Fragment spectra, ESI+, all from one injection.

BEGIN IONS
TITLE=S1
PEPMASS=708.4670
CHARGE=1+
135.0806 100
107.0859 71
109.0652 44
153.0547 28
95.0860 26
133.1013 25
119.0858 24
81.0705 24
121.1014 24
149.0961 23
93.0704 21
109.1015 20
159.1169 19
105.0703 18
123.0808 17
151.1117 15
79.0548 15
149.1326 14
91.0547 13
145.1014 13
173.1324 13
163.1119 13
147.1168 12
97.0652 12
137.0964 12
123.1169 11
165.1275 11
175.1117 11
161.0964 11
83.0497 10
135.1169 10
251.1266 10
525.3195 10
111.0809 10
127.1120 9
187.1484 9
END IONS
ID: Low-mass fragments fit 173.1324 C13H17+, 165.1275 C11H17O+, 163.1119 C11H15O+, 159.1169 C12H15+, 153.0547 C8H9O3+, 151.1117 C10H15O+, 149.1326 C11H17+, 149.0961 C10H13O+, 147.1168 C11H15+, 145.1014 C11H13+, 137.0964 C9H13O+, 135.1169 C10H15+, 135.0806 C9H11O+, 133.1013 C10H13+, 127.1120 C8H15O+, 123.1169 C9H15+, 123.0808 C8H11O+, 121.1014 C9H13+, 119.0858 C9H11+, 111.0809 C7H11O+, 109.1015 C8H13+, 109.0652 C7H9O+, 107.0859 C8H11+, 105.0703 C8H9+, 97.0652 C6H9O+, 95.0860 C7H11+, 93.0704 C7H9+, 91.0547 C7H7+, 83.0497 C5H7O+, 81.0705 C6H9+, 79.0548 C6H7+. Ranked ion formulas (unconfirmed): C39H66NO10+ (100% of fragment height). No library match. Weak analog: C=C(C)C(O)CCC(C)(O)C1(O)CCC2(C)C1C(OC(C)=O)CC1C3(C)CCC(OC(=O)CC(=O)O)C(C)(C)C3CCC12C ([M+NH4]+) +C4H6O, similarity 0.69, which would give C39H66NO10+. It comes off at 15.1 min.

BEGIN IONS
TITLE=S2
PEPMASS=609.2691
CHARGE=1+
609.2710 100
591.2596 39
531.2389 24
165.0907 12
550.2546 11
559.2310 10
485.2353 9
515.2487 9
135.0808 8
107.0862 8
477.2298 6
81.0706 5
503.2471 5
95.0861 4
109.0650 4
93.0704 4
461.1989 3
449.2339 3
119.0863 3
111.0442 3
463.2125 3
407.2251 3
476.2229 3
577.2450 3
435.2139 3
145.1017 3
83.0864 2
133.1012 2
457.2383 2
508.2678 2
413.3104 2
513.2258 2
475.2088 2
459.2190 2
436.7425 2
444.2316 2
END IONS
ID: Best ion formula, uncertain: C34H41O10+. Likely class: Benzopyrans. It comes off at 15.2 min.
Ranked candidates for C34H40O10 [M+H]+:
  38% Scortechinone R, C=C(C)C(O)Cc1c(O)c2c(c3c1OC(C)C3(C)C)OC13C(=CC4(OC)CC1C(C)(C)OC3(CC=C(C)C(=O)O)C4=O)C2=O
  62% other
Fragment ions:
  81.0706 C6H9+
  83.0864 C6H11+
  93.0704 C7H9+
  95.0861 C7H11+
  107.0862 C8H11+
  109.0650 C7H9O+
  111.0442 C6H7O2+
  119.0863 C9H11+
  133.1012 C10H13+
  135.0808 C9H11O+
  145.1017 C11H13+
  165.0907 C10H13O2+
  449.2339 C28H33O5+
  457.2383 C30H33O4+
  459.2190 C29H31O5+
  463.2125 C28H31O6+
  531.2389 C32H35O7+
  577.2450 C33H37O9+
  591.2596 C34H39O9+
  609.2710 C34H41O10+ precursor

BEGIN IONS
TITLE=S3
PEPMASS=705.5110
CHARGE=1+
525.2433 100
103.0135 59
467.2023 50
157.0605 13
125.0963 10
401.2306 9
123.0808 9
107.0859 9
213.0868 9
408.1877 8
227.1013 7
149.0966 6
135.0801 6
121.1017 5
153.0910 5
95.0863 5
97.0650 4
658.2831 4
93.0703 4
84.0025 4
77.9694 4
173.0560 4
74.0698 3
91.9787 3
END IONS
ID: Composition C36H74NaO11+; not identified further. This ion alone may not settle the call. Much of the strong signal is not assigned to this ion. It comes off at 15.2 min.

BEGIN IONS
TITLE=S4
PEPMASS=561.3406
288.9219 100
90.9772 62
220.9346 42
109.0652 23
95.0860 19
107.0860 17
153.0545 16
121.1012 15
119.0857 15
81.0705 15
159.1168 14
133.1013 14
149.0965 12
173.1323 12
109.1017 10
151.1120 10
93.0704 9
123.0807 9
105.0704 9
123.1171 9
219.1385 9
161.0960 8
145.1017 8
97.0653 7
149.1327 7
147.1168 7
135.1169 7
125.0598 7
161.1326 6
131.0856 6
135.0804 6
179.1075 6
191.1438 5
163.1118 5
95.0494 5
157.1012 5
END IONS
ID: Best ion formula, uncertain: C30H50NaO8+. The call may need more than this one scan. Much of the strong signal is not assigned to this ion. It comes off at 15.5 min.

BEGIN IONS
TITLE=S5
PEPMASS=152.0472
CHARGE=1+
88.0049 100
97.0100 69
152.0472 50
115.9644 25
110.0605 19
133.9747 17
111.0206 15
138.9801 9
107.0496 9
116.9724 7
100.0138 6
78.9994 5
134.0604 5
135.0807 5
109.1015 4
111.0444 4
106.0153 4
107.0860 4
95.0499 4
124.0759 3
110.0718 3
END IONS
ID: Low-mass fragments fit 107.0496 C7H7O+. No confident formula. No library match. It comes off at 15.7 min.

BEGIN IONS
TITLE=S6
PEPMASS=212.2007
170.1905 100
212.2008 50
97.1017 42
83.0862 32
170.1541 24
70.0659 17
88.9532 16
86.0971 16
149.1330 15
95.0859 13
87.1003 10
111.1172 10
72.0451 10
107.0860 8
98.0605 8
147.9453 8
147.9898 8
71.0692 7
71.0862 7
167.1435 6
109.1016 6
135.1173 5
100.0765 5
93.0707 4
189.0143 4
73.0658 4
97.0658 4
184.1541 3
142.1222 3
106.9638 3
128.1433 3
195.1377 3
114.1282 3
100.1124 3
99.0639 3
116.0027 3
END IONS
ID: Ion C13H26NO+, likely [M+H]+ of C13H25NO; structure open. It comes off at 15.7 min.
Fragment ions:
  70.0659 C4H8N+
  71.0862 C5H11+
  72.0451 C3H6NO+
  83.0862 C6H11+
  86.0971 C5H12N+
  93.0707 C7H9+
  95.0859 C7H11+
  97.1017 C7H13+
  98.0605 C5H8NO+
  100.0765 C5H10NO+
  107.0860 C8H11+
  109.1016 C8H13+
  111.1172 C8H15+
  135.1173 C10H15+
  149.1330 C11H17+
  167.1435 C11H19O+
  170.1541 C10H20NO+
  170.1905 C11H24N+
  212.2008 C13H26NO+ precursor

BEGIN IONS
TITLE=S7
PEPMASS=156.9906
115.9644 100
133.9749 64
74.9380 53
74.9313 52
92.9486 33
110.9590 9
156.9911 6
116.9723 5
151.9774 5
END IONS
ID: Reads as inorganic or metal-containing ion. It comes off at 15.7 min.

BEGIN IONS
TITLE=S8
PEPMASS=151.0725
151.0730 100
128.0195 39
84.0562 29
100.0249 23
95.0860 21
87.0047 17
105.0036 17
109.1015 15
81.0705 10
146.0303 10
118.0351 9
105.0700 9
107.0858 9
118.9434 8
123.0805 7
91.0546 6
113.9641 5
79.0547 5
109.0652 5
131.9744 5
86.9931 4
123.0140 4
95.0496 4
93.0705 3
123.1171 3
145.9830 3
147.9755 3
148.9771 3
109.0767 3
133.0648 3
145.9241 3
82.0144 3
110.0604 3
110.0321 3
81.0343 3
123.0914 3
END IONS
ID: Low-mass fragments fit 110.0604 C6H8NO+, 109.0652 C7H9O+, 95.0860 C7H11+, 95.0496 C6H7O+, 84.0562 C3H6N3+, 81.0705 C6H9+. No confident formula. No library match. It comes off at 15.7 min.

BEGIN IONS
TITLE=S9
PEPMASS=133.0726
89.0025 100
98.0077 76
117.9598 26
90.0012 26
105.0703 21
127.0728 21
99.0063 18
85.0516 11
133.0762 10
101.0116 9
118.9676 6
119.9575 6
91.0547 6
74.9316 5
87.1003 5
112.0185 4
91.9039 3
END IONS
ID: No confident formula. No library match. It comes off at 15.8 min.

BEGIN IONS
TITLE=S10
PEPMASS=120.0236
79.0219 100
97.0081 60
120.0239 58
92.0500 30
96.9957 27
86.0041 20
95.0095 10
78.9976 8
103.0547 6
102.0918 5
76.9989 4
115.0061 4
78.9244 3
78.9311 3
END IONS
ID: No confident formula. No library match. It comes off at 15.9 min.

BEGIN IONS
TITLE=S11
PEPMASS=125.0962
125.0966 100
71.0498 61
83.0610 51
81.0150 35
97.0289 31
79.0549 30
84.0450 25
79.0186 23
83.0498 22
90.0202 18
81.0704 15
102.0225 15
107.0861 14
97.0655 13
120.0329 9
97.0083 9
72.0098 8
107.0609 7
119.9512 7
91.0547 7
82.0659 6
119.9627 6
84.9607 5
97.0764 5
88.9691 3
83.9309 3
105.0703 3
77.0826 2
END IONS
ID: Best ion formula, uncertain: C8H13O+. The call may need more than this one scan. It comes off at 15.9 min.

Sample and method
Organisms in the study include: Fungi, Bacteria, Eukaryota
Preparation in this study: Sediment extracts analysed by UHPLC coupled to Q Exactive Orbitrap mass spectrometer.
Material: ocean sediment
Method: UHPLC Q Exactive Orbitrap
Project: Ocean Sediments
